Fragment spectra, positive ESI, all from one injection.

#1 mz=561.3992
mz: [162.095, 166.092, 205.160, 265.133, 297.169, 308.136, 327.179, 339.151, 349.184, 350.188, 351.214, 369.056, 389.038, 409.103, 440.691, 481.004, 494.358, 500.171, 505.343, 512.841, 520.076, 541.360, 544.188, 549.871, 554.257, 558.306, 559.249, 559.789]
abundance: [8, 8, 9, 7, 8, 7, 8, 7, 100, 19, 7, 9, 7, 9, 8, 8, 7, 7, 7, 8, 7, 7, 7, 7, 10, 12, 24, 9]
Assigned ions: 349.184 C14H30NaO8+, 205.160 C14H21O+. Ion formula probably C28H58NaO9+. Confidence 0.56. Observed at 173 s.
Candidates for C28H58O9 [M+Na]+, with the chance of each: 46% Octaethylene glycol monododecyl ether, CCCCCCCCCCCCOCCOCCOCCOCCOCCOCCOCCOCCO; 54% other

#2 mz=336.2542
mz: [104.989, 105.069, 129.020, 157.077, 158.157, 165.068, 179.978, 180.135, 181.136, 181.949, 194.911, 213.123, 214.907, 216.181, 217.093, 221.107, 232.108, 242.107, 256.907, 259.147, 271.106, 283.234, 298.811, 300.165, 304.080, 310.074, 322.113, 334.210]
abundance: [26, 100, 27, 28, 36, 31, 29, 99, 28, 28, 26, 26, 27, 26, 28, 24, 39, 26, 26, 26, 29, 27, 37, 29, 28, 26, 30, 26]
Ion formula probably C20H34NO3+. Observed at 196 s.

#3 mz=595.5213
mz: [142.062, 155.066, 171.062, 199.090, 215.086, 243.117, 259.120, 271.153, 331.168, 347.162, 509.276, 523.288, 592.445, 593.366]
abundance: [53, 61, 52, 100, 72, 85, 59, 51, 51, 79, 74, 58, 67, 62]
Ion formula probably C37H69O5+. What was isolated is the M+2 isotope of that ion. Observed at 367 s.

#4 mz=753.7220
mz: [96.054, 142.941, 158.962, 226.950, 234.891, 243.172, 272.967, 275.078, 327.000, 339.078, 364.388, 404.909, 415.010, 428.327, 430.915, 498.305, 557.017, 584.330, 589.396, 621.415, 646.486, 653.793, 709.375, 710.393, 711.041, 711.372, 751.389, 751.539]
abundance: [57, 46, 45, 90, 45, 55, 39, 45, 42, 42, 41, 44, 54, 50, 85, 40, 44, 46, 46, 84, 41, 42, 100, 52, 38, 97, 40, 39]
Ion formula probably C48H94N2NaO2+. Another ion of the same compound would help confirm this. Observed at 652 s.

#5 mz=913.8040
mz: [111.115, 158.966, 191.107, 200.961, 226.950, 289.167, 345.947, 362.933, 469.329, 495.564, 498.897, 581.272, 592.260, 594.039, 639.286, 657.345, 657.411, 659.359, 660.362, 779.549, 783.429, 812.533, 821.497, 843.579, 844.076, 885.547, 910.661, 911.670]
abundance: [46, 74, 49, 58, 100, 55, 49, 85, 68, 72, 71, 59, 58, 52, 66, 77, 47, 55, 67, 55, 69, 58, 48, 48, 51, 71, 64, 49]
Ion formula probably C58H106NO6+. What was isolated is the M+1 isotope of that ion. Observed at 686 s.

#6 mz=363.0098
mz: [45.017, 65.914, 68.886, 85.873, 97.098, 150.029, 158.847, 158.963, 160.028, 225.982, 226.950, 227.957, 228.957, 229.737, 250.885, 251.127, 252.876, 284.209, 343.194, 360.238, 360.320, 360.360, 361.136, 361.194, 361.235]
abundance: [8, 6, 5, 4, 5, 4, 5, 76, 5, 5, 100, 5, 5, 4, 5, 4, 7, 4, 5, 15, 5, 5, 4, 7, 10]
Likely inorganic or metal-containing ion. This scan alone may not settle the call. Confidence 0.57. Observed at 659 s.

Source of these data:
Sample origin: Cyanobacteria
Instrument: maXis
Preparation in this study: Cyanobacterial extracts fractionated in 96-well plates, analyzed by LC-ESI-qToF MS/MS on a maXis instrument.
Method: LC-ESI-qToF MS/MS, maXis
Dataset: Cyanobacteria
